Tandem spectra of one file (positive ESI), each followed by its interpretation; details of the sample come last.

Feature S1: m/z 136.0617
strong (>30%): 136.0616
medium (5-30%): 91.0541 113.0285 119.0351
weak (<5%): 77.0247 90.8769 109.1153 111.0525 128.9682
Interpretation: Best ion formula, uncertain: C5H6N5+. Retention time: 13.8 min.

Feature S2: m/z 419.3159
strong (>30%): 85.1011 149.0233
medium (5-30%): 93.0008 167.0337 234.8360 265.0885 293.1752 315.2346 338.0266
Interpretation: Likely formula C26H42O4 ([M+H]+, ion C26H43O4+). Class: Benzene and substituted derivatives. Retention time: 13.8 min.
Structure candidates for C26H42O4 [M+H]+, most likely first: Diisononyl phthalate, CC(C)CCCCCCOC(=O)c1ccccc1C(=O)OCCCCCCC(C)C, p=0.30; Bis(3,5,5-trimethylhexyl) phthalate, CC(CCOC(=O)c1ccccc1C(=O)OCCC(C)CC(C)(C)C)CC(C)(C)C, p=0.06; Dinonyl phthalate, CCCCCCCCCOC(=O)c1ccccc1C(=O)OCCCCCCCCC, p=0.05; not listed, p=0.59
Annotated peaks: 85.1011 C6H13+; 149.0233 C8H5O3+; 167.0337 C8H7O4+; 293.1752 C17H25O4+

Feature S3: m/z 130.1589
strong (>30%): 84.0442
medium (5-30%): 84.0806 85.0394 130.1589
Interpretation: Best ion formula, uncertain: C8H20N+. Much of the strong signal is not assigned to this ion. Retention time: 13.8 min.

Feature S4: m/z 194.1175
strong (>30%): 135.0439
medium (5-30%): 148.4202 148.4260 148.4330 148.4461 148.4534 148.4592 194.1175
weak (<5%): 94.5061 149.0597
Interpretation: The ion is C11H16NO2+. A better scan would help confirm this. Retention time: 13.9 min.
Annotated peaks: 135.0439 C8H7O2+ (C3H9N lost); 149.0597 C9H9O2+ (C2H7N lost); 194.1175 C11H16NO2+ precursor

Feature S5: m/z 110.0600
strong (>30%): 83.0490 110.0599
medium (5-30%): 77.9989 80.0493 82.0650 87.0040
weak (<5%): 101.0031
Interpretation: Likely formula C6H7NO ([M+H]+, ion C6H8NO+). Retention time: 13.9 min.
Structure candidates for C6H7NO [M+H]+, most likely first: 3-oxocyclopentanecarbonitrile, N#CC1CCC(=O)C1, p=0.08; 6-oxa-1-azatricyclo[3.2.1.03,8]oct-5(8)-ene, C1C2=C3C1CN3CO2, p=0.08; spiro[2H-azete-3,2'-5-oxabicyclo[2.1.0]pentane], C1=NCC12CC1OC12, p=0.04; not listed, p=0.80
Annotated peaks: 80.0493 C5H6N+ (CH2O lost); 82.0650 C5H8N+ (CO lost); 83.0490 C5H7O+ (HCN lost); 110.0599 C6H8NO+ precursor

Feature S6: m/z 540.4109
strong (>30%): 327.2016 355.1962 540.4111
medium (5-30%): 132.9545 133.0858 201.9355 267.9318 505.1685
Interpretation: Low-mass fragments fit 133.0858 C6H13O3+. Formula candidates: C27H58NO9+, score 0.45. Retention time: 13.9 min.

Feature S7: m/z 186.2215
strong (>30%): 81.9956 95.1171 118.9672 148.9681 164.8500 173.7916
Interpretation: The ion is C12H28N+. Much of the strong signal is not assigned to this ion. Retention time: 13.9 min.

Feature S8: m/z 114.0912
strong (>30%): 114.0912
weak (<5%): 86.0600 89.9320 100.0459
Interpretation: Likely formula C6H11NO ([M+H]+, ion C6H12NO+). Retention time: 14.2 min.

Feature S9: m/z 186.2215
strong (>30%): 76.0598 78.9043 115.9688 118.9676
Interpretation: The ion is C12H28N+. Much of the strong signal is not assigned to this ion. Retention time: 14.4 min.

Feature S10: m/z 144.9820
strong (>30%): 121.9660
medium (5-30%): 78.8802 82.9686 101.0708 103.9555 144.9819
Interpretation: Likely inorganic or metal-containing ion. Retention time: 14.6 min.

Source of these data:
Mass spectrometer: Orbitrap Fusion
Material: globomycin standard
Method: positive mode, Orbitrap Fusion
Run type: standard
Data set: Globomycin standard mass spectrums positive and negative mode MS and MS/MS
Keywords: Globomycin standard
